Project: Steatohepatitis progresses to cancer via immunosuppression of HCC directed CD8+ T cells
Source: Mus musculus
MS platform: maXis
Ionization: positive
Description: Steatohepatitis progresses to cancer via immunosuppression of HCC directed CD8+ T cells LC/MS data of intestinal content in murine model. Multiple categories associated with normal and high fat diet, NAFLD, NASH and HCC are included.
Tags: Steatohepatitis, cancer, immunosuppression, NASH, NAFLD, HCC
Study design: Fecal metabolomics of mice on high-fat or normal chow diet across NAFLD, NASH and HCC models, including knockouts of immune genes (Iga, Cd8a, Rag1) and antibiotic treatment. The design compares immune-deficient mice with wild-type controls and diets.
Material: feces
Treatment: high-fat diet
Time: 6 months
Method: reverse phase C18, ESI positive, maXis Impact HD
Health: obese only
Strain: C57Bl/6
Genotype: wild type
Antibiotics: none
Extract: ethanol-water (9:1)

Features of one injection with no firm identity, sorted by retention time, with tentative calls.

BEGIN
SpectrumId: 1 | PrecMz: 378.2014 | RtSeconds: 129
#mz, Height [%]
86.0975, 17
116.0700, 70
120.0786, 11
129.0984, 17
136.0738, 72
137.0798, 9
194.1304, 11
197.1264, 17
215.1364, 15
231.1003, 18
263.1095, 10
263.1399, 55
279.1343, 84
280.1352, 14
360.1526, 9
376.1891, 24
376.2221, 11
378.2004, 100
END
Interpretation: Best ion formula, uncertain: C19H28N3O5+.
Peak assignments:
378.2004 C19H28N3O5+ (precursor)
279.1343 C14H19N2O4+ (loss of C5H9NO)
231.1003 C14H15O3+
215.1364 C10H19N2O3+
197.1264 C10H17N2O2+
116.0700 C5H10NO2+
Candidates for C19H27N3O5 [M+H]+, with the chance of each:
Val-Tyr-Pro, CC(C)C(N)C(=O)NC(Cc1ccc(O)cc1)C(=O)N1CCCC1C(=O)O (0.38)
Tyr-Val-Pro, CC(C)C(NC(=O)C(N)Cc1ccc(O)cc1)C(=O)N1CCCC1C(=O)O (0.06)
other (0.56)

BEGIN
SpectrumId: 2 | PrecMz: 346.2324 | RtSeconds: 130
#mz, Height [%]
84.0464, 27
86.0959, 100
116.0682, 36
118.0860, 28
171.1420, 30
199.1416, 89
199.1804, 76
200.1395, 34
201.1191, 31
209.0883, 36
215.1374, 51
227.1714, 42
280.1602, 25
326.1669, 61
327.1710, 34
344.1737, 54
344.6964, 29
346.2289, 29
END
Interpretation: Best ion formula, uncertain: C16H32N3O5+.

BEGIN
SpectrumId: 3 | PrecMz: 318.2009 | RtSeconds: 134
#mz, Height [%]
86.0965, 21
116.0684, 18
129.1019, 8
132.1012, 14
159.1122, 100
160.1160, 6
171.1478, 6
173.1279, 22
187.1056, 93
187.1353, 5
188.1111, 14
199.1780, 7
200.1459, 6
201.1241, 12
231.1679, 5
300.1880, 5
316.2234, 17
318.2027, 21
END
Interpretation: Best ion formula, uncertain: C14H28N3O5+.
Peak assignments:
318.2027 C14H28N3O5+ (precursor)
231.1679 C11H23N2O3+ (loss of C3H5NO2)
201.1241 C9H17N2O3+
187.1056 C8H15N2O3+
173.1279 C8H17N2O2+
171.1478 C9H19N2O+
159.1122 C7H15N2O2+
132.1012 C6H14NO2+
129.1019 C6H13N2O+
86.0965 C5H12N+

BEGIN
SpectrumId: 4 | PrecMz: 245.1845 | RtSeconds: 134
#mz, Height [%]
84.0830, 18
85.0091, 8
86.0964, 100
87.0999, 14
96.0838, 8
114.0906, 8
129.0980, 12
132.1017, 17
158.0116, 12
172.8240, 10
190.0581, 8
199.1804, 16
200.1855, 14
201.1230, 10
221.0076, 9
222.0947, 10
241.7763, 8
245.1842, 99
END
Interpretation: C12H25N2O3+; most likely C12H24N2O3 as [M+H]+. No structure assigned. Class: Carboxylic acids and derivatives.
Peak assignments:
245.1842 C12H25N2O3+ (precursor)
201.1230 C9H17N2O3+ (loss of C3H8)
199.1804 C11H23N2O+ (loss of CH2O2)
132.1017 C6H14NO2+
114.0906 C6H12NO+
86.0964 C5H12N+
Candidates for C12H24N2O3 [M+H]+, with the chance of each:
Leucylleucine, CC(C)CC(N)C(=O)NC(CC(C)C)C(=O)O (0.10)
H-Leu-Ile-OH, CCC(C)C(NC(=O)C(N)CC(C)C)C(=O)O (0.07)
Isoleucylisoleucine, CCC(C)C(N)C(=O)NC(C(=O)O)C(C)CC (0.03)
other (0.80)

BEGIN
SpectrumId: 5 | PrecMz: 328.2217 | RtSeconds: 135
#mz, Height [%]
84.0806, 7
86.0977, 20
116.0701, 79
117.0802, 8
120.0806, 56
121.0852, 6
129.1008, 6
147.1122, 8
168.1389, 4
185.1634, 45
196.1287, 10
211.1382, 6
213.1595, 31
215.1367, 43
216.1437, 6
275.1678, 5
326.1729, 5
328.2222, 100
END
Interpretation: C16H30N3O4+; most likely C16H29N3O4 as [M+H]+. No structure assigned.
Peak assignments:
328.2222 C16H30N3O4+ (precursor)
215.1367 C10H19N2O3+
213.1595 C11H21N2O2+
196.1287 C6H18N3O4+
185.1634 C10H21N2O+
168.1389 C10H18NO+
147.1122 C6H15N2O2+
129.1008 C6H13N2O+
120.0806 C8H10N+
116.0701 C5H10NO2+
84.0806 C5H10N+
Candidates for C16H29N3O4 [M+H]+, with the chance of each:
Ile-Val-Pro, CCC(C)C(N)C(=O)NC(C(=O)N1CCCC1C(=O)O)C(C)C (0.11)
Leu-Val-Pro, CC(C)CC(N)C(=O)NC(C(=O)N1CCCC1C(=O)O)C(C)C (0.06)
other (0.83)

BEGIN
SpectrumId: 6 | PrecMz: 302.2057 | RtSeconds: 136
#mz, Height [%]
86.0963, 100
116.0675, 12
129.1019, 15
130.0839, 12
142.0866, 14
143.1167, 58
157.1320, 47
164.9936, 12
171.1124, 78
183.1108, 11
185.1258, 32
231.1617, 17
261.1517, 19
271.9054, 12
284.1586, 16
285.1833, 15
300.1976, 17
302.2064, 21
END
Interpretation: C14H28N3O4+; most likely C14H27N3O4 as [M+H]+. No structure assigned.
Peak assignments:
302.2064 C14H28N3O4+ (precursor)
183.1108 C9H15N2O2+
171.1124 C8H15N2O2+
157.1320 C8H17N2O+
143.1167 C7H15N2O+
142.0866 C7H12NO2+
129.1019 C6H13N2O+
86.0963 C5H12N+
Candidates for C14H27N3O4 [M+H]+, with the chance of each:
Gly-Leu-Leu, CC(C)CC(NC(=O)C(CC(C)C)NC(=O)CN)C(=O)O (0.14)
Gly-Ile-Leu, CCC(C)C(NC(=O)CN)C(=O)NC(CC(C)C)C(=O)O (0.12)
Gly-Leu-Ile, CCC(C)C(NC(=O)C(CC(C)C)NC(=O)CN)C(=O)O (0.07)
Gly-Ile-Ile, CCC(C)C(NC(=O)C(NC(=O)CN)C(C)CC)C(=O)O (0.04)
other (0.63)

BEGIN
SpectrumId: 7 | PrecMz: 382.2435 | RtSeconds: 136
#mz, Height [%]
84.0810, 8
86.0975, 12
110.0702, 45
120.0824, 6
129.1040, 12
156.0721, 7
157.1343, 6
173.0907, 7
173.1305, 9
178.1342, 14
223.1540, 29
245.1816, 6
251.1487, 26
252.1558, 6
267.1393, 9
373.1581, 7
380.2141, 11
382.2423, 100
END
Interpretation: [M+H]+ of C18H31N5O4; a weak lead is CCC(C)C(NC(=O)C(N)Cc1cnc[nH]1)C(=O)NC(CC(C)C)C(=O)O or something close to it. Class: Polypeptides.
Peak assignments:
382.2423 C18H32N5O4+ (precursor)
251.1487 C12H19N4O2+
223.1540 C11H19N4O+
178.1342 C10H16N3+
173.1305 C13H17+
173.0907 C7H13N2O3+
110.0702 C5H8N3+
84.0810 C5H10N+
Candidates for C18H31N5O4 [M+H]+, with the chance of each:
CC(C)CC(NC(=O)C(CC(C)C)NC(=O)C(N)Cc1cnc[nH]1)C(=O)O (0.06)
CCC(C)C(NC(=O)C(NC(=O)C(N)Cc1cnc[nH]1)C(C)CC)C(=O)O (0.06)
CCC(C)C(NC(=O)C(N)Cc1cnc[nH]1)C(=O)NC(CC(C)C)C(=O)O (0.03)
other (0.85)

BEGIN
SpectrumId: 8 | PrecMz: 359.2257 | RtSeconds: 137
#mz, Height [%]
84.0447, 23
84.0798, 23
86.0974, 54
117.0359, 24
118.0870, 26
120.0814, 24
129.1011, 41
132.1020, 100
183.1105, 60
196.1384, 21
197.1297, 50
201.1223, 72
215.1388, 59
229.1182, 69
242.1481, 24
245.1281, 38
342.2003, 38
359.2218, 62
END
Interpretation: Losses from the precursor: NH3 to 342.2003. Candidate ion formulas, none certain: C16H31N4O5+ (score 0.53, explains 70%). Top candidate: [M+H]+ of C16H30N4O5. Under C16H31N4O5+: fragment formulas: 342.2003 C16H28N3O5+, 245.1281 C14H17N2O2+, 242.1481 C11H20N3O3+, 229.1182 C10H17N2O4+, 215.1388 C10H19N2O3+, 201.1223 C9H17N2O3+, 132.1020 C6H14NO2+, 129.1011 C6H13N2O+, 120.0814 C8H10N+, 118.0870 C5H12NO2+, 86.0974 C5H12N+, 84.0798 C5H10N+, 84.0447 C4H6NO+. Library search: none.

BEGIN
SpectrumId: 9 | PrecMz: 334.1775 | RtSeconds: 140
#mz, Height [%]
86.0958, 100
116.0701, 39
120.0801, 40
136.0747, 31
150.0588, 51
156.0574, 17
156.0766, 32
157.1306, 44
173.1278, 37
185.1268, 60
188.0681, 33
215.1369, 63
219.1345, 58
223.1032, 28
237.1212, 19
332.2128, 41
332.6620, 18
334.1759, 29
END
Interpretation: Best ion formula, uncertain: C17H24N3O4+. A better scan would help confirm this.
Peak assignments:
334.1759 C17H24N3O4+ (precursor)
237.1212 C12H17N2O3+ (loss of C5H7NO)
219.1345 C9H19N2O4+
215.1369 C10H19N2O3+
185.1268 C9H17N2O2+
173.1278 C8H17N2O2+
156.0766 C6H10N3O2+
136.0747 C8H10NO+
120.0801 C8H10N+
116.0701 C5H10NO2+
86.0958 C5H12N+
Candidates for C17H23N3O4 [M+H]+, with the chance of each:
Ala-Pro-Phe, CC(N)C(=O)N1CCCC1C(=O)NC(Cc1ccccc1)C(=O)O (0.08)
Pro-Ala-Phe, CC(NC(=O)C1CCCN1)C(=O)NC(Cc1ccccc1)C(=O)O (0.04)
Ala-Phe-Pro, CC(N)C(=O)NC(Cc1ccccc1)C(=O)N1CCCC1C(=O)O (0.04)
other (0.84)

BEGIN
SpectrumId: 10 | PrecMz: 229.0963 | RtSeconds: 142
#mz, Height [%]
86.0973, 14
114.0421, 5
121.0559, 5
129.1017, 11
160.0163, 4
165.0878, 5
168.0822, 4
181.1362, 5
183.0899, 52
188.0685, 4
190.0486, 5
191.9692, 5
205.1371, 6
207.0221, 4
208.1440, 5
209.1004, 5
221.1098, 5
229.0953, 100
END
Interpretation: C13H13N2O2+; most likely C13H12N2O2 as [M+H]+. No structure assigned.

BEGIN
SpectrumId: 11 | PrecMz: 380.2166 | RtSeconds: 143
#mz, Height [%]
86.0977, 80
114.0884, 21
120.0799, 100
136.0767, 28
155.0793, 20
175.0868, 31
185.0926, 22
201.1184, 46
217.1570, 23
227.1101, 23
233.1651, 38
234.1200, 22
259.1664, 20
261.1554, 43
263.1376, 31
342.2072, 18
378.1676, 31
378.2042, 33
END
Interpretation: Best ion formula, uncertain: C19H30N3O5+. A better scan would help confirm this.
Peak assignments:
263.1376 C14H19N2O3+
233.1651 C14H21N2O+
217.1570 C15H21O+
185.0926 C8H13N2O3+
175.0868 C10H11N2O+
120.0799 C8H10N+
Candidates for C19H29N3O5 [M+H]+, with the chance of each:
Leu-Phe-Thr, CC(C)CC(N)C(=O)NC(Cc1ccccc1)C(=O)NC(C(=O)O)C(C)O (0.11)
Ile-Phe-Thr, CCC(C)C(N)C(=O)NC(Cc1ccccc1)C(=O)NC(C(=O)O)C(C)O (0.06)
Phe-Ile-Thr, CCC(C)C(NC(=O)C(N)Cc1ccccc1)C(=O)NC(C(=O)O)C(C)O (0.06)
Leu-Thr-Phe, CC(C)CC(N)C(=O)NC(C(=O)NC(Cc1ccccc1)C(=O)O)C(C)O (0.04)
other (0.73)

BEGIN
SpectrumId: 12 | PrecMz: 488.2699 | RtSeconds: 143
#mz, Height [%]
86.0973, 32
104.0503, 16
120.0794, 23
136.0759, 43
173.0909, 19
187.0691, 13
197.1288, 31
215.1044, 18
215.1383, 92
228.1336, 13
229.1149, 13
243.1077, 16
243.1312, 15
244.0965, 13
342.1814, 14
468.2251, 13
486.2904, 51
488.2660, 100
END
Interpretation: Small ions: 136.0759 C8H10NO+, 104.0503 C7H6N+, 86.0973 C5H12N+. Possible markers: 136.0759 (tyrosine immonium), 86.0973 (leucine or isoleucine immonium). Formula: undetermined. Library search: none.

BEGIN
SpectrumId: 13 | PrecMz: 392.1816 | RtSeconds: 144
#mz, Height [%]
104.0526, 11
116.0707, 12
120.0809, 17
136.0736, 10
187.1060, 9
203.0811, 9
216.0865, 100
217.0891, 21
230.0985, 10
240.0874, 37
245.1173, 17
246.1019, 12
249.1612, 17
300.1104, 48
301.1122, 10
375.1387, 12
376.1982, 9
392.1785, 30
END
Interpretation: Small ions: 120.0809 C8H10N+, 116.0707 C5H10NO2+. Possible markers: 120.0809 (phenylalanine immonium). Formula: undetermined. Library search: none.

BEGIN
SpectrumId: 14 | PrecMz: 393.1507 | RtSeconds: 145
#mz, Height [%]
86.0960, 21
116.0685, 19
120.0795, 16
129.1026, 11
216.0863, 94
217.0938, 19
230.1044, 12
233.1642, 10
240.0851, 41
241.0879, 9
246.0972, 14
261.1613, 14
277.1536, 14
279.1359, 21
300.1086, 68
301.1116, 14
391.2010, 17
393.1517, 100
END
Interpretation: Best ion formula, uncertain: C16H21N6O6+. A better scan would help confirm this.
Peak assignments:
393.1517 C16H21N6O6+ (precursor)
300.1086 C14H14N5O3+ (loss of C2H7NO3)
279.1359 C15H15N6+
233.1642 C14H21N2O+
129.1026 C6H13N2O+
120.0795 C8H10N+
86.0960 C5H12N+
Candidates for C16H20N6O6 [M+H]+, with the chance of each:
COC(=O)NC(C(=O)OC)C(O)Cc1c(C)nc2n(C)c3nc[nH]c3c(=O)n12 (0.24)
other (0.76)

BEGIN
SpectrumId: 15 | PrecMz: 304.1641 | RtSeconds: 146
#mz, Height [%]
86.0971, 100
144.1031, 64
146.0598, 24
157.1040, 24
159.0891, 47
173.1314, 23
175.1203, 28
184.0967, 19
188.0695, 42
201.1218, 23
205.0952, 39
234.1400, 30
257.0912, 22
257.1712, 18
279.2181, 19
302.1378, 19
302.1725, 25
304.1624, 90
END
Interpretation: Best ion formula, uncertain: C16H22N3O3+. A better scan would help confirm this.
